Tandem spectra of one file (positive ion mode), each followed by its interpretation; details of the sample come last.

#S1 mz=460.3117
72.081	77
81.070	38
84.081	41
86.097	107
87.045	50	C4H7O2+
89.060	999	C4H9O2+
102.092	247
107.071	46	C4H11O3+
123.117	54	C9H15+
131.070	32
133.086	923	C6H13O3+
177.112	353	C8H17O4+
221.139	60	C10H21O5+
283.174	44
327.201	47	C14H31O8+
371.227	43	C16H35O9+
415.254	434	C18H39O10+
460.309	131	C20H46NO10+ precursor
What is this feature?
Ion formula probably C20H46NO10+. (p = 0.90). Eluted at 8.2 min.

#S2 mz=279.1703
86.097	999	C5H12N+
120.081	306	C8H10N+
127.073	19
149.024	12
166.086	64	C9H12NO2+
173.051	18
201.046	24
207.099	19
219.057	333
249.109	19
279.170	37	C15H23N2O3+ precursor
Best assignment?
Tentatively H-Leu-Phe-OH, CC(C)CC(N)C(=O)NC(Cc1ccccc1)C(=O)O or a related isomer (C15H22N2O3, [M+H]+). (p = 0.51). Eluted at 8.0 min.
Candidates for C15H22N2O3 [M+H]+, with the chance of each: H-Leu-Phe-OH, CC(C)CC(N)C(=O)NC(Cc1ccccc1)C(=O)O, p=0.51; H-Ile-Phe, CCC(C)C(N)C(=O)NC(Cc1ccccc1)C(=O)O, p=0.06; none of these, p=0.43

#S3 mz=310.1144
81.071	78	C6H9+
82.024	24
84.081	40	C5H10N+
99.044	33
102.092	30
120.058	90
122.055	138
123.117	99	C9H15+
127.073	35
139.073	28
145.050	41	C6H9O4+
146.027	31
159.065	35
164.093	999	C7H10N5+
202.107	77
203.123	33
216.123	55
310.115	470	C12H16N5O5+ precursor
What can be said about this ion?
Ion formula probably C12H16N5O5+. (p = 0.51). Eluted at 8.0 min.

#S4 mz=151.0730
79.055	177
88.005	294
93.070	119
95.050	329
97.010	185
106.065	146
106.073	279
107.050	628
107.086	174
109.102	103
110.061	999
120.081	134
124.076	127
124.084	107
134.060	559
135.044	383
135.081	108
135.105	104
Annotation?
Fragments with one fitting formula: 110.061 C6H8NO+, 107.050 C7H7O+, 106.065 C7H8N+, 95.050 C6H7O+, 79.055 C6H7+. No formula scored well. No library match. Eluted at 8.0 min.

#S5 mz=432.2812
70.066	18
86.097	64
87.045	59	C4H7O2+
87.100	15
89.060	999	C4H9O2+
96.996	14
107.071	37
125.071	14
131.070	23
133.086	555	C6H13O3+
137.071	93
177.112	165	C8H17O4+
182.129	28
221.138	29
283.175	20
327.200	14
371.229	32
415.254	134	C18H39O10+
Annotation?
[M+NH4]+ of C18H38O10, probably Nonaethylene glycol, OCCOCCOCCOCCOCCOCCOCCOCCOCCO. Likely class: Organooxygen compounds. (p = 0.87). Eluted at 8.1 min.
Candidates for C18H38O10 [M+NH4]+, with the chance of each: Nonaethylene glycol, OCCOCCOCCOCCOCCOCCOCCOCCOCCO, p=0.87; none of these, p=0.13

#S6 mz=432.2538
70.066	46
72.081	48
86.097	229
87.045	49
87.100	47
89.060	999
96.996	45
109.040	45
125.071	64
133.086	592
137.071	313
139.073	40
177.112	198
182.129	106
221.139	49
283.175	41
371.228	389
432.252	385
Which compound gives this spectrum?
Fragments with one fitting formula: 137.071 C7H9N2O+, 133.086 C6H13O3+, 125.071 C6H9N2O+, 89.060 C4H9O2+, 86.097 C5H12N+. Often a marker: 133.086 (polyethylene glycol unit), 89.060 (polyethylene glycol unit), 86.097 (leucine or isoleucine immonium); isomers are possible. No formula scored well. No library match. Eluted at 8.1 min.

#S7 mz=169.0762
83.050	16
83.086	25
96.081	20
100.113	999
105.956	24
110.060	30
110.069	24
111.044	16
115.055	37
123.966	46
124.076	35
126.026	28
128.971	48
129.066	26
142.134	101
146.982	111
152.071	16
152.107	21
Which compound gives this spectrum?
Ion formula probably C11H9N2+. Possibly formed in the source. Some main peaks are unassigned, so the spectrum may be mixed. Eluted at 7.9 min.

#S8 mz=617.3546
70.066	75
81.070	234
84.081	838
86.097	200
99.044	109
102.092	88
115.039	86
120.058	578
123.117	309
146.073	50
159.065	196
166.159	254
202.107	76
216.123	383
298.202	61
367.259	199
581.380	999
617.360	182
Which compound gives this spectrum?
Neutral losses: HCl to 581.380. Fragments with one fitting formula: 166.159 C11H20N+, 123.117 C9H15+, 115.039 C5H7O3+, 102.092 C5H12NO+, 99.044 C5H7O2+, 86.097 C5H12N+, 84.081 C5H10N+, 81.070 C6H9+, 70.066 C4H8N+. Often a marker: 86.097 (leucine or isoleucine immonium), 84.081 (lysine or pipecolate immonium); isomers are possible. No formula scored well. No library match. Eluted at 8.1 min.

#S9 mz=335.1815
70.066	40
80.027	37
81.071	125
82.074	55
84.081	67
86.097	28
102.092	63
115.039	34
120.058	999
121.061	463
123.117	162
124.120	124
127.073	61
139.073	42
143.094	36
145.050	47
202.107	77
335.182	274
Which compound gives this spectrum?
Ion formula probably C16H29ClNO4+. What was isolated is the M+1 isotope of that ion. (p = 0.51). Eluted at 8.1 min.

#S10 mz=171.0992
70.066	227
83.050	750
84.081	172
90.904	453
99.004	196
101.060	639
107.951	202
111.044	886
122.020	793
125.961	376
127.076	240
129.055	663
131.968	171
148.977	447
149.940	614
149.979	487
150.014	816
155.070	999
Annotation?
Fragments with one fitting formula: 127.076 C7H11O2+, 111.044 C6H7O2+, 101.060 C5H9O2+. No formula scored well. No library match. Eluted at 8.2 min.

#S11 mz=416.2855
81.071	20
87.045	40	C4H7O2+
89.060	999	C4H9O2+
107.071	22
123.117	27
131.070	24
133.086	799	C6H13O3+
139.073	42
159.066	21
177.112	343	C8H17O4+
202.108	47	C9H16NO4+
216.123	46	C10H18NO4+
221.139	53	C10H21O5+
239.148	25
283.175	72	C12H27O7+
327.202	50	C14H31O8+
371.228	601	C16H35O9+
416.285	118	C18H42NO9+ precursor
What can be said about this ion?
C18H42NO9+; most likely C18H38O9 as [M+NH4]+. No structure assigned. Likely class: Organooxygen compounds. (p = 0.83). Eluted at 8.1 min.
Candidates for C18H38O9 [M+NH4]+, with the chance of each: 3,6,9,12,15,18,21,24-octaoxahexacosan-1-ol, CCOCCOCCOCCOCCOCCOCCOCCOCCO, p=0.41; none of these, p=0.59

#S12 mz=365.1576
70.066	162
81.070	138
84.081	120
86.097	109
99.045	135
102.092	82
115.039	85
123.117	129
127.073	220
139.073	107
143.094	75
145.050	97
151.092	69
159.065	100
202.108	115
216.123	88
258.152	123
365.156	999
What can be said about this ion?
Fragments with one fitting formula: 145.050 C6H9O4+, 123.117 C9H15+, 115.039 C5H7O3+, 102.092 C5H12NO+, 99.045 C5H7O2+, 86.097 C5H12N+, 84.081 C5H10N+, 81.070 C6H9+, 70.066 C4H8N+. Often a marker: 86.097 (leucine or isoleucine immonium), 84.081 (lysine or pipecolate immonium), 70.066 (proline immonium); isomers are possible. No formula scored well. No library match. Eluted at 8.0 min.

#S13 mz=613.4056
70.066	39
72.082	29
81.071	138	C6H9+
84.081	278	C5H10N+
102.092	33
116.107	999	C6H14NO+
123.117	201	C9H15+
142.123	66	C8H16NO+
145.050	29
159.065	57	C7H11O4+
166.159	30
184.170	32
198.186	39
202.108	42	C9H16NO4+
216.123	134	C10H18NO4+
298.201	78
399.286	112	C21H39N2O5+
613.406	645	C32H57N2O9+ precursor
What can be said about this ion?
C32H57N2O9+; most likely C32H56N2O9 as [M+H]+. No structure assigned. (p = 0.77). Eluted at 8.0 min.

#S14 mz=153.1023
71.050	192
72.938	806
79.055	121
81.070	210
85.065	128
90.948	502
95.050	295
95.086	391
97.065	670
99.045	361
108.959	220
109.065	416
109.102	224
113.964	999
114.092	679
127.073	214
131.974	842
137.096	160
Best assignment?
Ion formula probably C8H13N2O+. A better scan would help confirm this. Some main peaks are unassigned, so the spectrum may be mixed. Eluted at 7.9 min.

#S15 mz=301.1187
70.066	61	C4H8N+
81.071	120	C6H9+
84.056	118
84.081	87	C5H10N+
86.097	66
120.058	128	C8H8O+•
123.117	133
127.073	104
139.073	87
145.049	70	C6H9O4+
185.071	139	C11H9N2O+
202.107	106
211.087	304	C13H11N2O+
235.087	78	C15H11N2O+
239.081	188	C14H11N2O2+
247.086	90	C16H11N2O+
283.108	999	C16H15N2O3+
301.119	159	C16H17N2O4+ precursor
Which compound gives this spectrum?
Tentatively 3,4,5-trihydroxy-1-(9H-pyrido[3,4-b]indol-1-yl)pentan-1-one, O=C(CC(O)C(O)CO)c1nccc2c1[nH]c1ccccc12 (C16H16N2O4, [M+H]+). (p = 0.57). Eluted at 8.1 min.
Candidates for C16H16N2O4 [M+H]+, with the chance of each: 3,4,5-trihydroxy-1-(9H-pyrido[3,4-b]indol-1-yl)pentan-1-one, O=C(CC(O)C(O)CO)c1nccc2c1[nH]c1ccccc12, p=0.57; 3,4,5-trihydroxy-2-(9H-pyrido[3,4-b]indol-1-yl)pentanal, O=CC(c1nccc2c1[nH]c1ccccc12)C(O)C(O)CO, p=0.03; none of these, p=0.40

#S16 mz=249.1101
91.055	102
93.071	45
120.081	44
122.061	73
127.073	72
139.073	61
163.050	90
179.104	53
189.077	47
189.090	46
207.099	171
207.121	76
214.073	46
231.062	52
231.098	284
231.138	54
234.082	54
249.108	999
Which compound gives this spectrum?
Neutral losses: H2O + NH3 to 214.073, C2H2O to 207.099, C2H4O2 to 189.090. Fragments with one fitting formula: 120.081 C8H10N+, 93.071 C7H9+, 91.055 C7H7+. Often a marker: 120.081 (phenylalanine immonium), 91.055 (benzyl or tropylium); isomers are possible. No formula scored well. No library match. Eluted at 8.2 min.

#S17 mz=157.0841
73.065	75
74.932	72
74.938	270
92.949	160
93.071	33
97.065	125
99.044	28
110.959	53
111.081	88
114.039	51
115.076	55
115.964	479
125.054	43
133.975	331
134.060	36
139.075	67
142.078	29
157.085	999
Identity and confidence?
Fragments with one fitting formula: 115.076 C6H11O2+, 99.044 C5H7O2+, 73.065 C4H9O+. No formula scored well. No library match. Eluted at 8.3 min.

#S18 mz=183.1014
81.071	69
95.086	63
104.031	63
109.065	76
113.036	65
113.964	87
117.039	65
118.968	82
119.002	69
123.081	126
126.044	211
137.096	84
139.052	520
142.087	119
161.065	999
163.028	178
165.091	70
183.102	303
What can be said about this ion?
The ion is C10H15O3+. Some main peaks are unassigned, so the spectrum may be mixed. Eluted at 8.0 min.

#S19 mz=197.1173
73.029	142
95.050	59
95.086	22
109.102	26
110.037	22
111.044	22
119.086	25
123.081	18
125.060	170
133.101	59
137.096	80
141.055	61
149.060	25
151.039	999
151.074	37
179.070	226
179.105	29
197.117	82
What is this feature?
The ion is C11H17O3+. Some main peaks are unassigned, so the spectrum may be mixed. Eluted at 8.4 min.

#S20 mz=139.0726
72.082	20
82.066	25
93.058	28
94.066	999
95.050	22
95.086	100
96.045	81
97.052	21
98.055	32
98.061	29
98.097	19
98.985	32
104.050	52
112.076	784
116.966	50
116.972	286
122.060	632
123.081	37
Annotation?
Ion formula probably C4H7N6+. This spectrum alone may not be enough to confirm it. Some main peaks are unassigned, so the spectrum may be mixed. Eluted at 8.0 min.

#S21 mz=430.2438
81.071	96	C6H9+
84.081	84	C5H10N+
86.097	58	C5H12N+
87.045	99	C4H7O2+
89.060	999	C4H9O2+
102.092	59	C5H12NO+
115.040	81	C5H7O3+
120.057	67
123.117	135	C9H15+
124.120	65
127.073	68
133.086	601	C6H13O3+
159.065	87	C7H11O4+
177.112	217	C8H17O4+
216.123	243	C10H18NO4+
217.127	168
218.128	181
415.254	207
Best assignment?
Ion formula probably C21H36NO8+. A better scan would help confirm this. (p = 0.80). Eluted at 8.3 min.

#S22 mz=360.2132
70.066	13
72.081	999	C4H10N+
86.097	22
98.061	90	C5H8NO+
118.086	30
144.066	69	C6H10NO3+
151.123	12
152.107	46	C9H14NO+
171.149	14
180.102	18
197.129	55	C10H17N2O2+
215.139	17
217.155	140	C10H21N2O3+
225.123	88	C11H17N2O3+
226.107	16
243.134	254	C11H19N2O4+
297.181	21
360.213	174	C16H30N3O6+ precursor
Best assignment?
Tentatively CC(C)C(NC(=O)C(NC(=O)CCCC(N)C(=O)O)C(C)C)C(=O)O or a related isomer (C16H29N3O6, [M+H]+). Likely class: Carboxylic acids and derivatives. (p = 0.52). Eluted at 8.3 min.
Candidates for C16H29N3O6 [M+H]+, with the chance of each: CC(C)C(NC(=O)C(NC(=O)CCCC(N)C(=O)O)C(C)C)C(=O)O, p=0.39; none of these, p=0.61

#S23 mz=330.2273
70.066	72	C4H8N+
72.081	95	C4H10N+
76.076	84	C3H10NO+
81.070	269	C6H9+
84.081	223	C5H10N+
86.097	97	C5H12N+
99.044	82	C5H7O2+
102.092	87	C5H12NO+
116.107	999	C6H14NO+
117.111	482
123.117	361	C9H15+
124.120	224
127.073	211
139.073	117
143.094	84
145.050	96	C6H9O4+
202.107	164	C9H16NO4+
313.141	73
Best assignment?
Ion formula probably C17H32NO5+. (p = 0.83). Eluted at 8.0 min.

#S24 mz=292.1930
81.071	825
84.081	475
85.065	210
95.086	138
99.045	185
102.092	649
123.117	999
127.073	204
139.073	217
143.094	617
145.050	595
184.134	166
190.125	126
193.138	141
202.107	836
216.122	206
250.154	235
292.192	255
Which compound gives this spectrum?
Fragments with one fitting formula: 102.092 C5H12NO+, 99.045 C5H7O2+, 95.086 C7H11+, 85.065 C5H9O+, 84.081 C5H10N+, 81.071 C6H9+. Often a marker: 84.081 (lysine or pipecolate immonium); isomers are possible. No formula scored well. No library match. Eluted at 8.1 min.

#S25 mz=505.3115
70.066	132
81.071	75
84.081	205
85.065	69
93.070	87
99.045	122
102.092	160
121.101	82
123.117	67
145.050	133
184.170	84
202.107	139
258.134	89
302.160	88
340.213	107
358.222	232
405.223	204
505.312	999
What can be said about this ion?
Fragments with one fitting formula: 123.117 C9H15+, 121.101 C9H13+, 102.092 C5H12NO+, 99.045 C5H7O2+, 93.070 C7H9+, 85.065 C5H9O+, 84.081 C5H10N+, 81.071 C6H9+. Often a marker: 84.081 (lysine or pipecolate immonium); isomers are possible. Formula candidates: C24H45N2O9+ (score 0.49, explains 94%). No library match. Eluted at 8.2 min.

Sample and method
Species named by the depositors: Streptomyces
Instrument: Q Exactive
Extract: methanol
Title: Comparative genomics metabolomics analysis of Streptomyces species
